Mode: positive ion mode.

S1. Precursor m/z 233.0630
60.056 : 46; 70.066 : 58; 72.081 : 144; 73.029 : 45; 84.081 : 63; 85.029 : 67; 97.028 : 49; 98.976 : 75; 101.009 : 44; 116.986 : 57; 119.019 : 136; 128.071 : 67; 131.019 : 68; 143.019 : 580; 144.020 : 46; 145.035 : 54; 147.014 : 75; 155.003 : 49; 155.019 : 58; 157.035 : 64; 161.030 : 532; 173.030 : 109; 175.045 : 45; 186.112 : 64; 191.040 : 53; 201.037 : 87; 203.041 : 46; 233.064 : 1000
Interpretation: Mass differences fit CH4O to 201.037. By mass alone: 128.071 C6H10NO2+, 97.028 C5H5O2+, 73.029 C3H5O2+, 70.066 C4H8N+. Eluted at 18 s.

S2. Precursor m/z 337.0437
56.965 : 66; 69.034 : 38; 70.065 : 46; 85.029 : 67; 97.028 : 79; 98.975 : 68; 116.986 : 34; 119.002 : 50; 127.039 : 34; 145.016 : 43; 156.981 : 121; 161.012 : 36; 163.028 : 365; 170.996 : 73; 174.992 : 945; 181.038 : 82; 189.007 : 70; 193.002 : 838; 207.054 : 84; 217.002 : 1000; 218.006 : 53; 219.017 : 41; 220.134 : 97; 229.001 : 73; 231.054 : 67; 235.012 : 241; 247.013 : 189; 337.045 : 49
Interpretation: Likely metal adduct ion. Confidence 0.84. Eluted at 21 s.

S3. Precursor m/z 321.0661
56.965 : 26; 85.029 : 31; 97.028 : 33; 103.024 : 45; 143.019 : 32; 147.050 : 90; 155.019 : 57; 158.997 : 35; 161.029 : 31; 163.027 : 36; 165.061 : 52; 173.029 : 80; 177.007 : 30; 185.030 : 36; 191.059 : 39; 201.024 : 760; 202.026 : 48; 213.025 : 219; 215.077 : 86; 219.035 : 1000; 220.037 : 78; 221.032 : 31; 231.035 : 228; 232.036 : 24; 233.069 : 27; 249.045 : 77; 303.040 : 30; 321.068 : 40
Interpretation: Likely metal adduct ion. Confidence 0.57. Eluted at 21 s.

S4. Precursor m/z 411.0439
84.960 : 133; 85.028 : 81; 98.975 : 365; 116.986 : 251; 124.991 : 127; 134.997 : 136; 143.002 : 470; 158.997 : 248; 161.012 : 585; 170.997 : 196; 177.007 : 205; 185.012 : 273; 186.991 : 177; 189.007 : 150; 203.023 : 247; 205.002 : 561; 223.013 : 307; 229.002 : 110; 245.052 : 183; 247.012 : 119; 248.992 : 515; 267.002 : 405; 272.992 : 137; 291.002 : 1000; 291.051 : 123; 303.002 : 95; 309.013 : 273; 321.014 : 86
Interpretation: Tentative formulas, best first: C10H21O13P2+ (93% of fragment height). Top candidate: [M+H]+ of C10H20O13P2. Assuming C10H21O13P2+: assigned ions: 321.014 C7H15O10P2+, 309.013 C6H15O10P2+, 303.002 C7H13O9P2+, 291.002 C6H13O9P2+, 272.992 C6H11O8P2+, 267.002 C4H13O9P2+, 248.992 C4H11O8P2+, 247.012 C5H13O7P2+, 229.002 C5H11O6P2+, 223.013 C3H13O7P2+, 205.002 C3H11O6P2+, 203.023 C4H13O5P2+, 189.007 C3H11O5P2+, 186.991 C3H9O5P2+, 185.012 C4H11O4P2+, 177.007 C2H11O5P2+, 170.997 C3H9O4P2+, 161.012 C2H11O4P2+, 158.997 C2H9O4P2+, 143.002 C2H9O3P2+, 116.986 H7O3P2+, 85.028 C4H5O2+. Mass differences fit C6H10O5 to 248.992. Eluted at 20 s.

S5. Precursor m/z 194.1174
58.066 : 194 <C3H8N+ (C8H8O2 lost)>; 107.049 : 32 <C7H7O+ (C4H9NO lost)>; 135.044 : 641 <C8H7O2+ (C3H9N lost)>; 170.914 : 25; 188.925 : 97; 194.118 : 1000 <precursor>
Interpretation: Tentatively (4-carboxyphenyl)methyl-trimethylazanium, C[N+](C)(C)Cc1ccc(C(=O)O)cc1 or a related isomer (C11H16NO2, [M]+). Confidence 0.52. Eluted at 3 s.
Ranked candidates for C11H16NO2 [M]+: (4-carboxyphenyl)methyl-trimethylazanium, C[N+](C)(C)Cc1ccc(C(=O)O)cc1, p=35%; (3-carboxyphenyl)methyl-trimethylazanium, C[N+](C)(C)Cc1cccc(C(=O)O)c1, p=6%; not listed, p=59%

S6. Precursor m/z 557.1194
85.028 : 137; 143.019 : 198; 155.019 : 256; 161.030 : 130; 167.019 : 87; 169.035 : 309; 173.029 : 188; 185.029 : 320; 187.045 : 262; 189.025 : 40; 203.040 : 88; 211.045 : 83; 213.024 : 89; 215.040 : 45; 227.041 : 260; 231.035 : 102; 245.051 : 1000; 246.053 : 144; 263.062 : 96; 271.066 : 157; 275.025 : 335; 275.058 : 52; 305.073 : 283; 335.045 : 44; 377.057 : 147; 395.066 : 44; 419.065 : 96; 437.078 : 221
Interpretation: Mass differences fit C6H12O6 to 377.057. By mass alone: 85.028 C4H5O2+. Eluted at 20 s.

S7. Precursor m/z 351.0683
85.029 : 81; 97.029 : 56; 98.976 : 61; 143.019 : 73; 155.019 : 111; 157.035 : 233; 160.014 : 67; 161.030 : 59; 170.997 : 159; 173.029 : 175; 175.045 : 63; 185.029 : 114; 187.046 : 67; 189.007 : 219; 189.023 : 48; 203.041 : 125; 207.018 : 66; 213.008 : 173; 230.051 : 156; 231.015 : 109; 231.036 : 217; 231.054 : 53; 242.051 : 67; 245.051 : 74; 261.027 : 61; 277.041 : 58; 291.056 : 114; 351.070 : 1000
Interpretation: By mass alone: 97.029 C5H5O2+, 85.029 C4H5O2+. Eluted at 16 s.

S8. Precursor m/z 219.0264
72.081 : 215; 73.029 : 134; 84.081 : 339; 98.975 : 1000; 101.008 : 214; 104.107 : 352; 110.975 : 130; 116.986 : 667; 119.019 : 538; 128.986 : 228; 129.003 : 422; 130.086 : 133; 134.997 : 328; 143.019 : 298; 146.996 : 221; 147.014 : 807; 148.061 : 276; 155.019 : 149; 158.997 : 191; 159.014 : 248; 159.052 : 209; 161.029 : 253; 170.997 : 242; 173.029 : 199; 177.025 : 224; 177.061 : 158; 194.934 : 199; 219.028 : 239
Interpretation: By mass alone: 73.029 C3H5O2+. Eluted at 15 s.

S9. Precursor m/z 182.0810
56.965 : 44; 82.065 : 35 <C5H8N+ (C4H4O3 lost)>; 87.044 : 378 <C4H7O2+ (C5H5NO lost)>; 91.054 : 65 <C7H7+ benzyl/tropylium>; 95.049 : 64 <C6H7O+ (C3H5NO2 lost)>; 96.044 : 438 <C5H6NO+ (C4H6O2 lost)>; 100.024 : 123; 110.060 : 91 <C6H8NO+ (C3H4O2 lost)>; 118.035 : 42; 119.019 : 58; 119.049 : 176 <C8H7O+ (CH5NO2 lost)>; 122.060 : 286 <C7H8NO+ (C2H4O2 lost)>; 123.044 : 348 <C7H7O2+ (C2H5NO lost)>; 124.039 : 44 <C6H6NO2+ (C3H6O lost)>; 128.023 : 34; 131.019 : 411; 133.036 : 37; 136.076 : 843 <C8H10NO+ tyrosine immonium>; 147.044 : 146 <C9H7O2+ (H2O + NH3 lost)>; 149.030 : 130; 154.035 : 661; 155.036 : 68; 156.051 : 42; 164.071 : 297 <C9H10NO2+ (H2O lost)>; 165.055 : 292 <C9H9O3+ (NH3 lost)>; 172.046 : 111; 177.024 : 187; 182.081 : 1000 <precursor>
Interpretation: Likely Tyrosine, NC(Cc1ccc(O)cc1)C(=O)O (C9H11NO3, [M+H]+). Class: Carboxylic acids and derivatives. Confidence 0.79. Eluted at 21 s.
Ranked candidates for C9H11NO3 [M+H]+: Tyrosine, NC(Cc1ccc(O)cc1)C(=O)O, p=79%; not listed, p=21%

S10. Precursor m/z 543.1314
112.080 : 9; 141.837 : 10; 159.049 : 8; 200.975 : 17; 219.016 : 10; 245.051 : 9; 275.061 : 9; 363.065 : 13; 381.079 : 247 <C15H18NaO10+ (C6H10O5 lost)>; 382.083 : 13; 442.147 : 9; 485.303 : 105; 486.308 : 19; 543.133 : 1000 <precursor>
Interpretation: Ion formula probably C21H28NaO15+. This scan alone may not settle the call. Confidence 0.69. Eluted at 15 s.

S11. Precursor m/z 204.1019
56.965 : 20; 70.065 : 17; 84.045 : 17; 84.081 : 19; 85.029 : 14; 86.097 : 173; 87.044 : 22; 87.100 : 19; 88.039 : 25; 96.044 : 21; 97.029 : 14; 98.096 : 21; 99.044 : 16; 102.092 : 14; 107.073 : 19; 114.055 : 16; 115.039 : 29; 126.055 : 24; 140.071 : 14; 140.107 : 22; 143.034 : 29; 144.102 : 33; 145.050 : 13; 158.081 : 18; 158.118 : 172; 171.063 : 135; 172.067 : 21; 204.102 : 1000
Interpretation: Ion formula probably C12H14NO2+. This ion alone may not settle the call. Eluted at 24 s.

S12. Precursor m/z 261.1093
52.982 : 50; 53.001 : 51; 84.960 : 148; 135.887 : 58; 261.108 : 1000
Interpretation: Ion formula probably C13H18NaO4+. Eluted at 5 s.

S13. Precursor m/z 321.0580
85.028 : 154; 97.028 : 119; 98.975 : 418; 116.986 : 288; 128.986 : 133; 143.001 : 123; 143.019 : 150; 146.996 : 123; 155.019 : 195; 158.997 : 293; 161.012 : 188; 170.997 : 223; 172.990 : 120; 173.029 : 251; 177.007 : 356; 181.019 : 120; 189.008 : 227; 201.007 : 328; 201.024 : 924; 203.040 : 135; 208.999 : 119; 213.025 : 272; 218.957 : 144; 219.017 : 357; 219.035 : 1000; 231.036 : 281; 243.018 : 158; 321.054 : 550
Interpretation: Likely metal adduct ion. Confidence 0.59. Eluted at 17 s.

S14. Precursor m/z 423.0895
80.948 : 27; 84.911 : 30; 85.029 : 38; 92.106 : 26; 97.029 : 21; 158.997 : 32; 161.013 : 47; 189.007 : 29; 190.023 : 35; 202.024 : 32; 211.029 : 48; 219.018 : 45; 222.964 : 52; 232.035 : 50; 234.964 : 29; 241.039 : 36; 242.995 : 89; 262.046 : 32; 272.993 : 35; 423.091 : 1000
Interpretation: Likely inorganic or metal-containing ion. This scan alone may not settle the call. Confidence 0.78. Eluted at 15 s.

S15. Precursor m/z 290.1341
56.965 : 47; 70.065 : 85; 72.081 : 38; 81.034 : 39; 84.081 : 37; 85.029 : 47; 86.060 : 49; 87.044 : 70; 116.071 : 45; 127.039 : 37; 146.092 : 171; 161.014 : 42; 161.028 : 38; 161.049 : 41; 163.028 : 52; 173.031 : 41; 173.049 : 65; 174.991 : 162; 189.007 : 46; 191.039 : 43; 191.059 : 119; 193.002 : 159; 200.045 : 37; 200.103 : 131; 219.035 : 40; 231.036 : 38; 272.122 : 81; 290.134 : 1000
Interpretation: The ion is C11H20N3O6+. This scan alone may not settle the call. Eluted at 20 s.

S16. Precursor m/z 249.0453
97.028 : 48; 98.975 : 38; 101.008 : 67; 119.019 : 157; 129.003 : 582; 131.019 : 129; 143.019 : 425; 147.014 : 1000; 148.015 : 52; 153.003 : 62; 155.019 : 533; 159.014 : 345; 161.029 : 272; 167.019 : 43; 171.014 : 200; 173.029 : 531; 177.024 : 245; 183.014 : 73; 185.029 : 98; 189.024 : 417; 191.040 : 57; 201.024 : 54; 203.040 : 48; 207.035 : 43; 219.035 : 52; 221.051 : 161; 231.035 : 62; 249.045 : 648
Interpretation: Mass differences fit CO to 221.051, C2H4O2 to 189.024. Eluted at 18 s.

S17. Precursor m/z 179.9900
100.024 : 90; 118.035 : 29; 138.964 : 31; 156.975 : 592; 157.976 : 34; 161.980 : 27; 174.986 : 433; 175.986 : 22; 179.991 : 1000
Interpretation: Likely inorganic or metal-containing ion. Confidence 0.80. Eluted at 13 s.

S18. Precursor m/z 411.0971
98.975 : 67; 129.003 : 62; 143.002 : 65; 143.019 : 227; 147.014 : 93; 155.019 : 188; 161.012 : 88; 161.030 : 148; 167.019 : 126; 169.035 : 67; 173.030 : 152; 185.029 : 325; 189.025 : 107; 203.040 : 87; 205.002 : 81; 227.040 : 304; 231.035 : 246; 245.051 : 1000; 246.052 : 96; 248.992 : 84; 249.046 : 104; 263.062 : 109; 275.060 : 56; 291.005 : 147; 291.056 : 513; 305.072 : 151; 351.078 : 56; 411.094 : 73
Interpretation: Tentative formulas, best first: C16H19N4O7S+ (96% of fragment height). Mass differences fit C6H10O5 to 249.046, C6H12O6 to 231.035. Eluted at 17 s.

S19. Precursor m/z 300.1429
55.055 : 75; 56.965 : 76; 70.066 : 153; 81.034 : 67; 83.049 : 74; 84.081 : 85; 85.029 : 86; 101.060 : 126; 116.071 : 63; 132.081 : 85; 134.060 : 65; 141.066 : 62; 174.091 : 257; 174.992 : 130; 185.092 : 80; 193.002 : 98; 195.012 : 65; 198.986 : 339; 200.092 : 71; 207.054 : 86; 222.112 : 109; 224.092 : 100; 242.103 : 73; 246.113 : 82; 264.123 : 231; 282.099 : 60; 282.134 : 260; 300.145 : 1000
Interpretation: Mass differences fit 2 H2O to 264.123. By mass alone: 141.066 C6H9N2O2+, 132.081 C9H10N+, 116.071 C5H10NO2+, 101.060 C5H9O2+, 85.029 C4H5O2+, 84.081 C5H10N+, 83.049 C5H7O+, 81.034 C5H5O+, 70.066 C4H8N+, 55.055 C4H7+. Eluted at 22 s.

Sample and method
Species: Homo sapiens
Acquired on: Q Exactive
Study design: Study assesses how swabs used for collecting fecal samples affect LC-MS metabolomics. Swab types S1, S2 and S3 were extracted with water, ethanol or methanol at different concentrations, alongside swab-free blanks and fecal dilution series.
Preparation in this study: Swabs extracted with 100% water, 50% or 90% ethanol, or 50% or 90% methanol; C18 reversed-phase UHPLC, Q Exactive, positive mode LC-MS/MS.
Swab type: S2
Method: C18 RP-UHPLC Q Exactive positive
Material: feces
Extract: 100% water
Dataset: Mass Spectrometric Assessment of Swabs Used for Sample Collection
Keywords: Swab, metabolomics, GNPS, feces
